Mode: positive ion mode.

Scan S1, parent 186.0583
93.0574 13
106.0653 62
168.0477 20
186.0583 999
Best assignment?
Best ion formula, uncertain: C8H12NO2S+. This spectrum alone may not be enough to confirm it. Estimated probability 0.72. Retention time: 9.1 min. Collision energy 30.
Peak formulas, by exact mass: 186.0583 C8H12NO2S+ (precursor); 168.0477 C8H10NOS+; 106.0653 C7H8N+; 93.0574 C6H7N+•

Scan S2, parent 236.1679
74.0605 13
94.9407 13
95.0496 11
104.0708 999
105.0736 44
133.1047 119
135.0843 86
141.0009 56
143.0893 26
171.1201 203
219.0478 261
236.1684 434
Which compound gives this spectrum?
Formula candidates: C11H26NO2S+, score 0.69. If C11H26NO2S+: fragments: 171.1201 C10H19S+, 135.0843 C6H15OS+, 133.1047 C7H17S+, 104.0708 C4H10NO2+. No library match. Retention time: 9.1 min. Collision energy 30.

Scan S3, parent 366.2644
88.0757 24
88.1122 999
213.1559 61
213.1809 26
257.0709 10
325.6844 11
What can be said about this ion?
Best ion formula, uncertain: C21H36NO4+. Estimated probability 0.64. Retention time: 9.1 min. Collision energy 30.
Peak formulas, by exact mass: 88.1122 C5H14N+

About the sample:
Sample origin: Arabidopsis thaliana
Acquired on: Thermo Q Exactive HF hybrid Orbitrap
Sample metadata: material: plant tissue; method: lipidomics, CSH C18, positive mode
Title: Arabidopsis Nit1 knockout metabolomics
Repository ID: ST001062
